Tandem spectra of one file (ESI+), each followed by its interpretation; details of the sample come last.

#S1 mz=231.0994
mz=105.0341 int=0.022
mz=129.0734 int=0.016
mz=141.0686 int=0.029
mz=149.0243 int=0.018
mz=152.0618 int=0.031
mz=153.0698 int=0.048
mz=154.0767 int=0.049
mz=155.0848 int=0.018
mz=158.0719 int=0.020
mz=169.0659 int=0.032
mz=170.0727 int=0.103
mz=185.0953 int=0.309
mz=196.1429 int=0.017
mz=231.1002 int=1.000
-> Losses from the precursor: CH2O2 to 185.0953. Formula candidates: C12H16NaO3+ 0.12. Observed at 0.4 min.

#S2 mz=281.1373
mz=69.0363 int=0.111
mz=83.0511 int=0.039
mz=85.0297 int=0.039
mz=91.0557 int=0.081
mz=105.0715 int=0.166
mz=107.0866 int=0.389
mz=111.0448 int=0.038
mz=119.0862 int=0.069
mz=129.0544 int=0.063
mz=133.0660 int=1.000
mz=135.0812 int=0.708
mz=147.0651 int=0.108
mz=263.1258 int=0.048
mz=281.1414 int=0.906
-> Losses from the precursor: C6H10O4 to 135.0812. Formula candidates: C15H21O5+ 0.90. The first would be C15H20O5 as [M+H]+. Assuming C15H21O5+: main product ions: 147.0651 C6H11O4+, 135.0812 C9H11O+, 133.0660 C9H9O+, 129.0544 C6H9O3+, 119.0862 C9H11+, 107.0866 C8H11+. Observed at 0.8 min.

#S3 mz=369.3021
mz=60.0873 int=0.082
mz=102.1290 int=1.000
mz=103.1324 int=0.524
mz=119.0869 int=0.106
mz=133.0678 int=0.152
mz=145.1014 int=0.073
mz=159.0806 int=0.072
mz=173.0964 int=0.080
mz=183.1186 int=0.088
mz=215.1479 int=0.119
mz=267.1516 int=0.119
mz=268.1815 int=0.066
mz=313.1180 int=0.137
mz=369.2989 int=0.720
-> Fragments with one fitting formula: 145.1014 C11H13+, 102.1290 C6H16N+. Observed at 1.1 min.

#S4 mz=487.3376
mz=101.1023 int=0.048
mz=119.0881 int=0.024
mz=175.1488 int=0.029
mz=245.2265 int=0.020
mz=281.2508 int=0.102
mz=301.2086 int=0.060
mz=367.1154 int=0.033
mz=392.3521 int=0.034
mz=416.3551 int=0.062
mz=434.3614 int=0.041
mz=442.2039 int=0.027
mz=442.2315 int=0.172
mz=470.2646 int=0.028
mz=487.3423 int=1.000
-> Ion formula probably C28H48NaO5+. Another ion of the same compound would help confirm this. Observed at 1.1 min.

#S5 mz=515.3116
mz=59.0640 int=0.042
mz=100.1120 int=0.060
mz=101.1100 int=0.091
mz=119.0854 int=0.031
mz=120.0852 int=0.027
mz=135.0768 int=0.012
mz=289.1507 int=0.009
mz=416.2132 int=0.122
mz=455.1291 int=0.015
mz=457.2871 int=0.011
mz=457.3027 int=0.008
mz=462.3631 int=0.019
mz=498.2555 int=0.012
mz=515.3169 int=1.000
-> Fragments with one fitting formula: 119.0854 C9H11+, 100.1120 C6H14N+. Observed at 1.1 min.

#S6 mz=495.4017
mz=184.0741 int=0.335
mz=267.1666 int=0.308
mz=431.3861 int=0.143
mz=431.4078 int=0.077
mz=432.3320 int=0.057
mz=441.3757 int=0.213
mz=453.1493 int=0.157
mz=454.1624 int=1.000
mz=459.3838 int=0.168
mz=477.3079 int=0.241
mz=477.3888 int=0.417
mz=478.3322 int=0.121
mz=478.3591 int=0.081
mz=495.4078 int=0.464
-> Losses from the precursor: 2 H2O to 459.3838, CH2O2 + H2O to 431.3861. Observed at 1.4 min.

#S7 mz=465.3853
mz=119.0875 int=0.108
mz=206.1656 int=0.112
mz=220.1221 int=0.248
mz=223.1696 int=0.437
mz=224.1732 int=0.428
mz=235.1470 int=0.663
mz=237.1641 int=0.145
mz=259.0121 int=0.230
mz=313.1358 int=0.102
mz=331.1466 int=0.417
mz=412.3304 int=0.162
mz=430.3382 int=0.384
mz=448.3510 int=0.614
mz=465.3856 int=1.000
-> No annotation. Observed at 1.7 min.

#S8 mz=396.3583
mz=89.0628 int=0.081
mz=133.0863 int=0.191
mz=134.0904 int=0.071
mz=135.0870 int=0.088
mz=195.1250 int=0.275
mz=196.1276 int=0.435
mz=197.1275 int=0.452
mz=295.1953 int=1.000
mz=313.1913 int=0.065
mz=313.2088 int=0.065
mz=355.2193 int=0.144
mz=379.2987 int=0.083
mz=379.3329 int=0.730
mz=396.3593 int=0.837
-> Ion formula probably C21H48NO5+. The selected precursor is its M+2 isotope peak. Observed at 2.1 min.

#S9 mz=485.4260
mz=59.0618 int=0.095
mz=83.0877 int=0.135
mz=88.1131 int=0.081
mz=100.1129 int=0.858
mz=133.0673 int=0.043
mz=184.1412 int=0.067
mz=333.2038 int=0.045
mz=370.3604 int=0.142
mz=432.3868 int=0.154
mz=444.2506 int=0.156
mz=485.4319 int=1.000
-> Fragments with one fitting formula: 100.1129 C6H14N+, 88.1131 C5H14N+. Observed at 3.0 min.

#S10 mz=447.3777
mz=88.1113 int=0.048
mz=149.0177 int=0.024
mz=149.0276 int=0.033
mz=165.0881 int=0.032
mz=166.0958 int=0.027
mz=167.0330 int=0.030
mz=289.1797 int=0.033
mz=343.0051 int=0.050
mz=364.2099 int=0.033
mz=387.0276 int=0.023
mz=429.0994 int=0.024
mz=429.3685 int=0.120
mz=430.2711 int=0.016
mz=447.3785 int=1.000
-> Losses from the precursor: H2O to 429.3685. Fragments with one fitting formula: 88.1113 C5H14N+. Observed at 3.8 min.

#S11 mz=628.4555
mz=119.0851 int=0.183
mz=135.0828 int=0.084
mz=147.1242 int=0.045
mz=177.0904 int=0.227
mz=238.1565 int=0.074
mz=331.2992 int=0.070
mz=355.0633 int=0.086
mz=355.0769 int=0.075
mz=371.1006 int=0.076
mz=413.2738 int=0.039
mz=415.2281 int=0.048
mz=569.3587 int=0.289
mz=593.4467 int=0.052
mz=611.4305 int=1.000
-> Losses from the precursor: NH3 to 611.4305. Fragments with one fitting formula: 119.0851 C9H11+. Observed at 4.2 min.

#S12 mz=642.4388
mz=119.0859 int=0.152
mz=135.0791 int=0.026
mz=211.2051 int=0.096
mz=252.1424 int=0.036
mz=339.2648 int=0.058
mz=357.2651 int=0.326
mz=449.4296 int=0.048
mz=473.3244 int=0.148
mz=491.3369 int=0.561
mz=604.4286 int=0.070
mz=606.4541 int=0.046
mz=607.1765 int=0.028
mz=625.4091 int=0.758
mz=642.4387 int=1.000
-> Fragments with one fitting formula: 119.0859 C9H11+. Observed at 4.3 min.

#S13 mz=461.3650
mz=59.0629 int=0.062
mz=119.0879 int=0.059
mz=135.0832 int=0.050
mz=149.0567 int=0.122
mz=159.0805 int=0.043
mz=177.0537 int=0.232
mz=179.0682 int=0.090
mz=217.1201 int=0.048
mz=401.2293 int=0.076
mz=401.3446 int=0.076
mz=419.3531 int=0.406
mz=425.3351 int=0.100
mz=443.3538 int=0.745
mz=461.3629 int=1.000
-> Ion formula probably C29H49O4+. A better scan would help confirm this. (p = 0.66). Observed at 4.4 min.
Peaks:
m/z 159.0805 C11H11O+
m/z 401.3446 C27H45O2+ loss of C2H4O2
m/z 419.3531 C27H47O3+ loss of C2H2O
m/z 443.3538 C29H47O3+ loss of H2O
m/z 461.3629 precursor

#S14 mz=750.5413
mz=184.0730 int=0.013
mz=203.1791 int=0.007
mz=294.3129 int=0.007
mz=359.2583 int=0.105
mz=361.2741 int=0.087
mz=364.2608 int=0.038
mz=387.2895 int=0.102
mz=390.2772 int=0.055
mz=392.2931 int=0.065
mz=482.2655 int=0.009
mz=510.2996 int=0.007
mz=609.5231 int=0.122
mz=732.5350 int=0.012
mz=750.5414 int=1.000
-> Ion formula C43H77NO7P+; adduct and structure open. Likely class: Glycerophospholipids. (p = 1.00). Observed at 6.9 min.
Peaks:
m/z 184.0730 C5H15NO4P+
m/z 203.1791 C15H23+
m/z 359.2583 C23H35O3+
m/z 361.2741 C23H37O3+
m/z 364.2608 C18H39NO4P+
m/z 387.2895 C25H39O3+
m/z 390.2772 C20H41NO4P+
m/z 392.2931 C20H43NO4P+
m/z 482.2655 C25H41NO6P+
m/z 510.2996 C27H45NO6P+
m/z 732.5350 C43H75NO6P+ loss of H2O
m/z 750.5414 precursor

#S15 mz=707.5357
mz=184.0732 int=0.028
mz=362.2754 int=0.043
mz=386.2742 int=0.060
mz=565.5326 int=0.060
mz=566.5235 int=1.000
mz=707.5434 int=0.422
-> Formula candidates: C42H76O6P+ 0.23. Observed at 7.0 min.

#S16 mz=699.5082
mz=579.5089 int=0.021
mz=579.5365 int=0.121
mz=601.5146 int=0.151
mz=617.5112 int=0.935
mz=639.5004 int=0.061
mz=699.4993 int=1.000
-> Likely inorganic or metal-containing ion. (p = 0.80). Observed at 8.0 min.

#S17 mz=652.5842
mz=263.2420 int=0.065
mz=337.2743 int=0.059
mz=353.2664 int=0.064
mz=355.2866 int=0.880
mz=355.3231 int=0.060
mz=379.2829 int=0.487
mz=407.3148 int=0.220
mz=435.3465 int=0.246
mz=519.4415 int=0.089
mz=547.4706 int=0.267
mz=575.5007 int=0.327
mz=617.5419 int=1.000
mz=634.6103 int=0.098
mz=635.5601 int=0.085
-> Ion formula probably C40H78NO5+. Observed at 8.0 min.

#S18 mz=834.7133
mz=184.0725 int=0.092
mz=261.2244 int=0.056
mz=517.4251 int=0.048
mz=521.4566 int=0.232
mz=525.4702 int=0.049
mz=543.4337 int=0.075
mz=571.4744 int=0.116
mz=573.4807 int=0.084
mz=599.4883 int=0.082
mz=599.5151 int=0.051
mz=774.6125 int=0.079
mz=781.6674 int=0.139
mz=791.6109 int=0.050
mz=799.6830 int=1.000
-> Ion formula probably C51H96NO7+. Observed at 8.6 min.
Peaks:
m/z 517.4251 C33H57O4+
m/z 521.4566 C33H61O4+
m/z 599.4883 C35H67O7+
m/z 781.6674 C51H89O5+ loss of 2 H2O + NH3
m/z 799.6830 C51H91O6+ loss of H2O + NH3

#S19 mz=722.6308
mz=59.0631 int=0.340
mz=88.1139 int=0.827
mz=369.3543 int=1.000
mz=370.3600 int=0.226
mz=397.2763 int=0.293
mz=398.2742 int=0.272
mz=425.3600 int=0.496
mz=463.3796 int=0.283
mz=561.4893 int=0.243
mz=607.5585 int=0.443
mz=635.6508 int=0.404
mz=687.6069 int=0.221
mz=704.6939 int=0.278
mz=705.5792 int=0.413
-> Ion formula probably C44H84NO6+. Observed at 9.0 min.

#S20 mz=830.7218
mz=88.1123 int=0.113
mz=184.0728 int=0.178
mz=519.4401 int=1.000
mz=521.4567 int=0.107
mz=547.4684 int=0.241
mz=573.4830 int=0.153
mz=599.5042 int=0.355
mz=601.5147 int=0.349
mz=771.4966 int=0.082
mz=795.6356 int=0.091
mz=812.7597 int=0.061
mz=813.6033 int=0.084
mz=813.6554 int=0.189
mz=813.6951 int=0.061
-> Ion formula probably C52H96NO6+. A better scan would help confirm this. (p = 0.76). Observed at 9.1 min.
Peaks:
m/z 184.0728 C9H12O4+•
m/z 519.4401 C33H59O4+
m/z 521.4567 C33H61O4+
m/z 599.5042 C39H67O4+
m/z 813.6951 C52H93O6+ loss of NH3

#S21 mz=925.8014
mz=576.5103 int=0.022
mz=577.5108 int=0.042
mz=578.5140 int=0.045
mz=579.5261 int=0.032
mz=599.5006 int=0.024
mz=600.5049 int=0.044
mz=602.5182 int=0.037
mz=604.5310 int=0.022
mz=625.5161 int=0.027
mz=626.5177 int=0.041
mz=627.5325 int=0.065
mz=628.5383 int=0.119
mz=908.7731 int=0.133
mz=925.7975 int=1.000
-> Ion formula probably C59H106NO6+. The selected precursor is its M+1 isotope peak. (p = 0.89). Observed at 10.2 min.

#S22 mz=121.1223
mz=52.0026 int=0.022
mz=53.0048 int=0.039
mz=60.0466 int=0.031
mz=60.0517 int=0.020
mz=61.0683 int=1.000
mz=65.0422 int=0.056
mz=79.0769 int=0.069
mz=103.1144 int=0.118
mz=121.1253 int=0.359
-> Ion formula probably C6H17O2+. Much of the strong signal is not assigned to this ion. Observed at 11.3 min.

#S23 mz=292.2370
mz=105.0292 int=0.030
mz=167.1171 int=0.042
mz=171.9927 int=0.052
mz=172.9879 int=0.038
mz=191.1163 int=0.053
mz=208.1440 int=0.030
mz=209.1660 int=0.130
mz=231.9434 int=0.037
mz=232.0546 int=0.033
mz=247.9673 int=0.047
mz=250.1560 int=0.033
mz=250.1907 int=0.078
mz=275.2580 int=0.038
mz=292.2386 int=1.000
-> Losses from the precursor: C3H6 to 250.1907. Observed at 15.9 min.

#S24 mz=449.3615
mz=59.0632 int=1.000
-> Ion formula probably C28H49O4+. Observed at 17.8 min.

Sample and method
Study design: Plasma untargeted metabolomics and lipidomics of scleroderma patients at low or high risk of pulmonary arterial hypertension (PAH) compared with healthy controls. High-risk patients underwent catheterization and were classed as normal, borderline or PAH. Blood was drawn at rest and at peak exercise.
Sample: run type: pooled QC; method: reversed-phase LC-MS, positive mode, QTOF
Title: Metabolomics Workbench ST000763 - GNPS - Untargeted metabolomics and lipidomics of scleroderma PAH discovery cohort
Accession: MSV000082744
